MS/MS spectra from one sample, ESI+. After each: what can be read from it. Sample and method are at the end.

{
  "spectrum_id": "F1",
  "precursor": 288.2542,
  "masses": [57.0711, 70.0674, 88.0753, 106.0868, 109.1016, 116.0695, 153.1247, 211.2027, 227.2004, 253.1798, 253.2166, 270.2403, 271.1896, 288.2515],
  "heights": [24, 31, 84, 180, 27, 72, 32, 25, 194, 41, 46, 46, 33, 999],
  "ann": ["", "", "C4H10NO+", "C4H12NO2+ loss of C12H22O", "C8H13+ loss of C8H21NO3", "C5H10NO2+ loss of C11H24O", "", "", "C14H27O2+ loss of C2H7NO", "", "C16H29O2+ loss of H2O + NH3", "C16H32NO2+ loss of H2O", "", "C16H34NO3+ (precursor)"]
}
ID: Likely Lauryl diethanolamide, CCCCCCCCCCCC(=O)N(CCO)CCO or a close isomer (C16H33NO3, [M+H]+). Likely class: Fatty Acyls. Eluted at 56 s.
Structure candidates for C16H33NO3 [M+H]+, most likely first: 85% Lauryl diethanolamide, CCCCCCCCCCCC(=O)N(CCO)CCO | 15% something else

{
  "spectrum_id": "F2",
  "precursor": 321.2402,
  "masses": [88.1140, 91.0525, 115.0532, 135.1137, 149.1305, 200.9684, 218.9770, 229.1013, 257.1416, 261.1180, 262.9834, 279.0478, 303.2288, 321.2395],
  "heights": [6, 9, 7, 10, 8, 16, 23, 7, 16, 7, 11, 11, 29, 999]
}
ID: Ion formula C18H34NaO3+; adduct and structure open. This ion alone may not settle the call. Eluted at 57 s.

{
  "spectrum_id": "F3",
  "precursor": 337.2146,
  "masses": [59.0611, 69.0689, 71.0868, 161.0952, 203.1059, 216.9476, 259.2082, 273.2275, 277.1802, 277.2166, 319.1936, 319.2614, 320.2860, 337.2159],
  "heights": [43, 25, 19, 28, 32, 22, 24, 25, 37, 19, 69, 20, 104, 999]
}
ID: Low-mass fragments fit 69.0689 C5H9+, 59.0611 C2H7N2+. Eluted at 57 s.

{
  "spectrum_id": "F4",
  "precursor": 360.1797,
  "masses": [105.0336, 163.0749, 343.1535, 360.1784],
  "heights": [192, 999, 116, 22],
  "ann": ["C7H5O+", "C10H11O2+ loss of C10H15NO3", "C20H23O5+ loss of NH3", "C20H26NO5+ (precursor)"]
}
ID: Tentatively Di(propylene glycol) dibenzoate, CC(COCC(C)OC(=O)c1ccccc1)OC(=O)c1ccccc1 or a related isomer (C20H22O5, [M+NH4]+). Eluted at 57 s.
Structure candidates for C20H22O5 [M+NH4]+, most likely first: 40% Di(propylene glycol) dibenzoate, CC(COCC(C)OC(=O)c1ccccc1)OC(=O)c1ccccc1 | 8% 3-(3-benzoyloxypropoxy)propyl benzoate, O=C(OCCCOCCCOC(=O)c1ccccc1)c1ccccc1 | 4% 2-(2-benzoyloxypropoxy)propyl benzoate, CC(COC(=O)c1ccccc1)OCC(C)OC(=O)c1ccccc1 | 3% 2-(1-benzoyloxypropan-2-yloxy)propyl benzoate, CC(COC(=O)c1ccccc1)OC(C)COC(=O)c1ccccc1 | 45% something else

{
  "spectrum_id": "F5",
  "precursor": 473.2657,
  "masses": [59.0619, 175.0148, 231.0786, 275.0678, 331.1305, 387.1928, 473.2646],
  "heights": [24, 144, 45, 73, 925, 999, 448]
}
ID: Best ion formula, uncertain: C22H43NaO7P+. This ion alone may not settle the call. Eluted at 58 s.

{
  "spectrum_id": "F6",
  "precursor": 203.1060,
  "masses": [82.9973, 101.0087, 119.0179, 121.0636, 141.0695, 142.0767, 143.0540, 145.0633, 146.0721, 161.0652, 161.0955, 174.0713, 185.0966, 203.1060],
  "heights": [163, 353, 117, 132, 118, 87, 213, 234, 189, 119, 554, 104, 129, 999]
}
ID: Ion formula C13H15O2+; adduct and structure open. This scan alone may not settle the call. Eluted at 59 s.

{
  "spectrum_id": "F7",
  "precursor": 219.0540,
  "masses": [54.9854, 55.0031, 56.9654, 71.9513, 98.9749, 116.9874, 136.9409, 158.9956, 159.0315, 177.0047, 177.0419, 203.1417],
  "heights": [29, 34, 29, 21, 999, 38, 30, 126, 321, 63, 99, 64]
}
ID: Reads as metal adduct ion. Eluted at 59 s.

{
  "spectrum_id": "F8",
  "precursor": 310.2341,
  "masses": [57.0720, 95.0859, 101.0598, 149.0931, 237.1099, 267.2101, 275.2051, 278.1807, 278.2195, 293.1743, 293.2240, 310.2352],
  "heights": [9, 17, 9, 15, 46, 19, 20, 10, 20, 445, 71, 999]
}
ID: Ion formula C16H33NNaO3+; adduct and structure open. This ion alone may not settle the call. Eluted at 59 s.

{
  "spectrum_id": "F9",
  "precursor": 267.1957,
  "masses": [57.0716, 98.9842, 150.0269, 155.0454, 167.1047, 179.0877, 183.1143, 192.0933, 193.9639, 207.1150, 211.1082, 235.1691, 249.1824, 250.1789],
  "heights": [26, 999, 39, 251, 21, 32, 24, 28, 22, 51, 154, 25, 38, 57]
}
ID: Best ion formula, uncertain: C16H27O3+. The call may need more than this one scan. Much of the strong signal is not assigned to this ion. Eluted at 64 s.

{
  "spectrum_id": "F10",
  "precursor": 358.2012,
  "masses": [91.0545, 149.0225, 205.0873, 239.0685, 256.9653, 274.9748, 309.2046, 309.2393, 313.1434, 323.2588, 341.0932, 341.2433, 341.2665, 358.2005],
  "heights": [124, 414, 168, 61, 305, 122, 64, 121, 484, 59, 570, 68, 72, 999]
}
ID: Mass differences fit C2H7N to 313.1434. Low-mass fragments fit 91.0545 C7H7+. Eluted at 64 s.

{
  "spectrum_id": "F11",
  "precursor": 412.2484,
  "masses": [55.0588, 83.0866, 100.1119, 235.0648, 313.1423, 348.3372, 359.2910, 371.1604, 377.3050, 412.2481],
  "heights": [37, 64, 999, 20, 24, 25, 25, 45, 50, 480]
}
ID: Low-mass fragments fit 100.1119 C6H14N+. Candidate ion formulas, none certain: C25H34NO4+, score 0.48. Eluted at 65 s.

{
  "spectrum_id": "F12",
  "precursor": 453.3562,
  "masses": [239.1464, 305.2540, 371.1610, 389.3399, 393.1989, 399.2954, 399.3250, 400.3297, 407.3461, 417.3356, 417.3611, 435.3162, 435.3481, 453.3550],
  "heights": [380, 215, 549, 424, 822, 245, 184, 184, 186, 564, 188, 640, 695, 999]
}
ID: Mass differences fit CH2O2 + H2O to 389.3399. Eluted at 65 s.

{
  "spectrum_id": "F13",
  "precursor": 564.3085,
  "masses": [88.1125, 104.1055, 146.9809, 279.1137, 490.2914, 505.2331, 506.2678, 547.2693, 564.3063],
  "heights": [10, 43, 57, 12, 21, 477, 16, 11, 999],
  "ann": ["", "", "C2H5NaO4P+", "", "", "C25H39NaO7P+ loss of C3H9N", "", "", "C28H48NNaO7P+ (precursor)"]
}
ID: Tentatively the lipid LPC 20:5 (C28H48NO7P, [M+Na]+). Eluted at 66 s.

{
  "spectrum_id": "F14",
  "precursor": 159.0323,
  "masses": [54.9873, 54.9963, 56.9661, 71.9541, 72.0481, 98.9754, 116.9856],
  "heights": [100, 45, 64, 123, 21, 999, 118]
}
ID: Reads as inorganic or metal-containing ion. Eluted at 66 s.

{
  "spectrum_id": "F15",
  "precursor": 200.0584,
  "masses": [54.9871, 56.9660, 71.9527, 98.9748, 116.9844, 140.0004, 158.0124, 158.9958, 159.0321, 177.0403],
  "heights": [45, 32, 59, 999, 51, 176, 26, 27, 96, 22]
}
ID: Reads as calcium adduct ion (CaC7H14NO3+). Eluted at 66 s.

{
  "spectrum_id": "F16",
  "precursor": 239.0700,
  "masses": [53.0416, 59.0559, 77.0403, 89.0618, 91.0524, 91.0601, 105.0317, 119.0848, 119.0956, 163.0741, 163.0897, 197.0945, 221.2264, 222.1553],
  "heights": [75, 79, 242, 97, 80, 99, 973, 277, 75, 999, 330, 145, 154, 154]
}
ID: Best ion formula, uncertain: C15H11O3+. The call may need more than this one scan. Eluted at 66 s.

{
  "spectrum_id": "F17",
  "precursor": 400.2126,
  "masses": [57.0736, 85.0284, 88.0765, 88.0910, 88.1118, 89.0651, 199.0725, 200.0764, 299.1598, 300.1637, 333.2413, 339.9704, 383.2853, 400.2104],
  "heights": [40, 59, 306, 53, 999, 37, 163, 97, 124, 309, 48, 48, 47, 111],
  "ann": ["", "C4H5O2+", "", "", "", "", "", "", "", "", "", "", "", "C23H30NO5+ (precursor)"]
}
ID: Best ion formula, uncertain: C23H30NO5+. This scan alone may not settle the call. Eluted at 68 s.

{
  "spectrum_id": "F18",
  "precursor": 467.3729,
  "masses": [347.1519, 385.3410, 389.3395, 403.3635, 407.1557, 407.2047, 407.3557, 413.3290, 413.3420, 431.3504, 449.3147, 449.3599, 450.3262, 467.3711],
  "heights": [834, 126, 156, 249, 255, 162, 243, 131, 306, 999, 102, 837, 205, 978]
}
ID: Likely formula C28H50O5 ([M+H]+, ion C28H51O5+). Eluted at 68 s.

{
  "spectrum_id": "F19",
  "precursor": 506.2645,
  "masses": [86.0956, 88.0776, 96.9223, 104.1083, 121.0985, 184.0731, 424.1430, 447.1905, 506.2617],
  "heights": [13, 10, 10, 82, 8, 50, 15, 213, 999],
  "ann": ["C5H12N+", "", "", "", "", "", "", "C19H37KO7P+ loss of C3H9N", "C22H46KNO7P+ (precursor)"]
}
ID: Probably LPC 14:0, C22H46NO7P, as [M+K]+. Eluted at 68 s.

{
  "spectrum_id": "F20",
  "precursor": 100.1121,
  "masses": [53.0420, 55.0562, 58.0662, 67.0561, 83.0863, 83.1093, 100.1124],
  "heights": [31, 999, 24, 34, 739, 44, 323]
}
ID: Ion formula C6H14N+; adduct and structure open. This scan alone may not settle the call. Eluted at 69 s.

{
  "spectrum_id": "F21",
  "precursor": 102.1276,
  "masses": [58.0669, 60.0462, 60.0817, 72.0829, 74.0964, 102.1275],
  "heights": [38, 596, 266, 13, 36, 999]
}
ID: Best ion formula, uncertain: C6H16N+. Eluted at 69 s.

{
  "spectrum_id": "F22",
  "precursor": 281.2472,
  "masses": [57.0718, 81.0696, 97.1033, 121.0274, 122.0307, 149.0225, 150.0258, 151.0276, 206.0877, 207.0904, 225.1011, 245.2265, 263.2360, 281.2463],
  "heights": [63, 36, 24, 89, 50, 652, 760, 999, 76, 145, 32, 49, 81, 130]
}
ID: Best ion formula, uncertain: C18H33O2+. This ion alone may not settle the call. Much of the strong signal is not assigned to this ion. Eluted at 70 s.

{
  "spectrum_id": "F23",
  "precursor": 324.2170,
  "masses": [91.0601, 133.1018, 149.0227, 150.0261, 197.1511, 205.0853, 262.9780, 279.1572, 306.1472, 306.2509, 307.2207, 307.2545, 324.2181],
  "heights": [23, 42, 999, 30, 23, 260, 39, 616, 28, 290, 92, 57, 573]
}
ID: Mass differences fit C2H7N to 279.1572. Candidate ion formulas, none certain: C18H30NO4+, score 0.57. If C18H30NO4+: peaks explained: 279.1572 C16H23O4+, 149.0227 C8H5O3+. Eluted at 70 s.

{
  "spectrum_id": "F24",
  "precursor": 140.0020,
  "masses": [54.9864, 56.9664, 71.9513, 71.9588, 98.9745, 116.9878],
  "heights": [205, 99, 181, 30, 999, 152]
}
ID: Reads as inorganic or metal-containing ion. Eluted at 71 s.

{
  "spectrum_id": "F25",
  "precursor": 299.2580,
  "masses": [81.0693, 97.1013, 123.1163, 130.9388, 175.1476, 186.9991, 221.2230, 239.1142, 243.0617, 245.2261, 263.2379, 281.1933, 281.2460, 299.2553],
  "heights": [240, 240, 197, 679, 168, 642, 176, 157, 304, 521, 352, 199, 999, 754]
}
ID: Ion formula C18H35O3+; adduct and structure open. This scan alone may not settle the call. Eluted at 71 s.

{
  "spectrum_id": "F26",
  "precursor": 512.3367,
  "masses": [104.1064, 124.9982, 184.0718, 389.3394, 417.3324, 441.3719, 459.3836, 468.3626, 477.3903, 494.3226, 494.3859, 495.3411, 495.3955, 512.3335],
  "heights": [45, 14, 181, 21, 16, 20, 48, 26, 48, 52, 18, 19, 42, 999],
  "ann": ["C5H14NO+", "", "C5H15NO4P+", "", "", "", "", "", "", "C24H49NO7P+ loss of H2O", "", "", "", "C24H51NO8P+ (precursor)"]
}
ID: Best ion formula, uncertain: C24H51NO8P+. Likely class: Glycerophospholipids. Eluted at 72 s.

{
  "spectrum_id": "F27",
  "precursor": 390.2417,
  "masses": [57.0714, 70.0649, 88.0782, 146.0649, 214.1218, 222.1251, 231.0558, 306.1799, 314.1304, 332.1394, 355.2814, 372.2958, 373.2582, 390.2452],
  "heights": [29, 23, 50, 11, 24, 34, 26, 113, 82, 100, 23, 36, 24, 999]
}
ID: Low-mass fragments fit 70.0649 C4H8N+. Eluted at 74 s.

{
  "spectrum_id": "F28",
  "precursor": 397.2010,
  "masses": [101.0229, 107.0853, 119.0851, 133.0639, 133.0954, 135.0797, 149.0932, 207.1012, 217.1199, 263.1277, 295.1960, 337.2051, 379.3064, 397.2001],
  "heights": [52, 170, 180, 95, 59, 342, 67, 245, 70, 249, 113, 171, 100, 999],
  "ann": ["C4H5O3+", "C8H11+", "C9H11+", "C9H9O+", "", "C9H11O+", "", "C12H15O3+ loss of C12H14O2", "", "C15H19O4+ loss of C9H10O", "", "", "", "C24H29O5+ (precursor)"]
}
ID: Best ion formula, uncertain: C24H29O5+. Eluted at 74 s.
Structure candidates for C24H30O6 [M+H-H2O]+, most likely first: 10% Dimethyldibenzylidene sorbitol, Cc1ccc(C2OC3COC(c4ccc(C)c(C)c4)OC3C(C(O)CO)O2)cc1C | 3% Cc1cc(C)cc(C2OC3COC(c4cc(C)cc(C)c4)OC3C(C(O)CO)O2)c1 | 87% something else

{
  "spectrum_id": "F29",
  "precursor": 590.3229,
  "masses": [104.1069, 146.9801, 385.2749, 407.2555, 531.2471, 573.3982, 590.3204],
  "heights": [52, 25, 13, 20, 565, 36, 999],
  "ann": ["C5H14NO+", "", "", "", "C27H41NaO7P+ loss of C3H9N", "", "C30H50NNaO7P+ (precursor)"]
}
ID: Probably LPC 22:6, C30H50NO7P, as [M+Na]+. Eluted at 78 s.

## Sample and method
Species: Homo sapiens
Preparation in this study: Serum lipid extraction.
Method: LC-QTOF positive mode
Material: serum
Clinical group: benign multiple sclerosis
Study: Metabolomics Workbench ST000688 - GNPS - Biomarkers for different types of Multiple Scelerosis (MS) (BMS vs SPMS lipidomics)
Keywords: Metabolomics Workbench, ST000688, MS analysis
